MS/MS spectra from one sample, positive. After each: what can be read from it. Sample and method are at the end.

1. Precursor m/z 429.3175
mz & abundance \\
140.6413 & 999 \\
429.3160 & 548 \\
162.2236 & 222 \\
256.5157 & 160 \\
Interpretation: Best ion formula, uncertain: C22H46NaO6+. This scan alone may not settle the call. Some main peaks are unassigned, so the spectrum may be mixed. Retention time: 9.7 min.

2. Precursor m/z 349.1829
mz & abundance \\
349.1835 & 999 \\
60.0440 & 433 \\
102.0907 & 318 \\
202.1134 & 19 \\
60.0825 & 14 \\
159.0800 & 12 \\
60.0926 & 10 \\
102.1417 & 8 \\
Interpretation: Low-mass fragments fit 60.0440 C2H6NO+. Retention time: 9.7 min.

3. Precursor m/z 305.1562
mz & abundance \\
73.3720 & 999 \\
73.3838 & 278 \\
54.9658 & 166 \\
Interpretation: Best ion formula, uncertain: C12H26NaO7+. May be an in-source fragment. Some main peaks are unassigned, so the spectrum may be mixed. Retention time: 9.7 min.

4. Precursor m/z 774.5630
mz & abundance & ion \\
88.0756 & 999 & C4H10NO+ \\
60.0442 & 242 & C2H6NO+ \\
59.0596 & 148 &  \\
571.4725 & 54 &  \\
103.0352 & 43 &  \\
88.1229 & 39 &  \\
90.0295 & 36 &  \\
491.2042 & 24 &  \\
696.4535 & 24 &  \\
178.2157 & 12 &  \\
Interpretation: Probably PS 36:0, C42H82NO10P, as [M+H-H2O]+. Retention time: 9.7 min.

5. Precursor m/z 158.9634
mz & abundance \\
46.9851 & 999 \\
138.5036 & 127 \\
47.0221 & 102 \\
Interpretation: Reads as inorganic or metal-containing ion. This scan alone may not settle the call. Retention time: 9.8 min.

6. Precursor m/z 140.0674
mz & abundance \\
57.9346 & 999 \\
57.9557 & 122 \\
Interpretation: Best ion formula, uncertain: C5H11NNaO2+. This scan alone may not settle the call. Some main peaks are unassigned, so the spectrum may be mixed. Retention time: 9.8 min.

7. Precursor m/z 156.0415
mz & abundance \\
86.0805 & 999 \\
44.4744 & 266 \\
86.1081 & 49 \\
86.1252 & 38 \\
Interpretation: Best ion formula, uncertain: C3H11NO4P+. This scan alone may not settle the call. Some main peaks are unassigned, so the spectrum may be mixed. Retention time: 9.8 min.

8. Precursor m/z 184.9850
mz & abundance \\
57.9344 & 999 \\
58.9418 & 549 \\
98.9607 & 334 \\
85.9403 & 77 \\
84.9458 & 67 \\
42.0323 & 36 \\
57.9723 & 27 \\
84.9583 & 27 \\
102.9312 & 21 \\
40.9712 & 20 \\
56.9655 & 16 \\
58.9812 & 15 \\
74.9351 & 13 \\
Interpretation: Reads as inorganic or metal-containing ion. Retention time: 9.9 min.

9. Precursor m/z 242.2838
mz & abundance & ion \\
242.2834 & 999 & precursor \\
85.1003 & 242 & C6H13+ \\
57.0691 & 231 & C4H9+ \\
43.0539 & 166 & C3H7+ \\
71.0857 & 144 & C5H11+ \\
84.9575 & 95 &  \\
160.9472 & 86 &  \\
201.9751 & 50 &  \\
160.9620 & 43 &  \\
104.0698 & 38 &  \\
113.9831 & 35 &  \\
215.8785 & 35 &  \\
160.9890 & 33 &  \\
150.9459 & 32 &  \\
Interpretation: The ion is C16H36N+. Likely class: Organonitrogen compounds. This scan alone may not settle the call. Retention time: 9.9 min.

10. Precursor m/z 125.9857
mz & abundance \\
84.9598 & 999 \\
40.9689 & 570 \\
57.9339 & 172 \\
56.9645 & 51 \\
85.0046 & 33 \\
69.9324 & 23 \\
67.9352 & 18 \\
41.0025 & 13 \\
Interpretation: Reads as inorganic or metal-containing ion. This scan alone may not settle the call. Retention time: 9.9 min.

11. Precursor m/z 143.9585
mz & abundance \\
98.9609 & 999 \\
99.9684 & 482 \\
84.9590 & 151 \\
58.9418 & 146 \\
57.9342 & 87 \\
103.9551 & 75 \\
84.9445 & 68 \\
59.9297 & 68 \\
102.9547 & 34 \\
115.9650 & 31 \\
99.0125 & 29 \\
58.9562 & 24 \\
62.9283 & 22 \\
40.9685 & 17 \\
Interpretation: Reads as inorganic or metal-containing ion. Retention time: 9.9 min.

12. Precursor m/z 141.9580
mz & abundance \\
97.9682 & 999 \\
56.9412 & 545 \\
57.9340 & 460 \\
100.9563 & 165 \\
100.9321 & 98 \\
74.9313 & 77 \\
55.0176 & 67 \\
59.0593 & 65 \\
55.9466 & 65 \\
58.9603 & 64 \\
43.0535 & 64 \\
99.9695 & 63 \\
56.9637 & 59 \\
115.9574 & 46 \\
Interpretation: Reads as inorganic or metal-containing ion. Retention time: 9.9 min.

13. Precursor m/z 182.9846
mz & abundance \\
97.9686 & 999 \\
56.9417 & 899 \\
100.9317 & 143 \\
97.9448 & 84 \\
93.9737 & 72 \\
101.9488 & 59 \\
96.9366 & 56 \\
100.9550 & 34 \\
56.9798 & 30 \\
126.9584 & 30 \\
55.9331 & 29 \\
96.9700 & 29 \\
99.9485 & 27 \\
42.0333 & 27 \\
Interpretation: Likely iron adduct ion: FeC5H7N2O2+. Retention time: 9.9 min.

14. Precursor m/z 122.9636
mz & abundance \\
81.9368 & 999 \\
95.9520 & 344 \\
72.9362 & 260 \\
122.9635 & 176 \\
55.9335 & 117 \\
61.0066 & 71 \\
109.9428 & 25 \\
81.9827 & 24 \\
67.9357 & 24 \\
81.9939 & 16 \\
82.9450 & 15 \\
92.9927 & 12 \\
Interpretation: Reads as inorganic or metal-containing ion. Retention time: 10.0 min.

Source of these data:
Organism or sample type: Thapsia garganica
Preparation in this study: Tissues snap frozen, stored at -20C, extracted and analysed by LC-MS on an Agilent 6545 Q-TOF.
Study: Thapsia Chemical Defense
Keywords: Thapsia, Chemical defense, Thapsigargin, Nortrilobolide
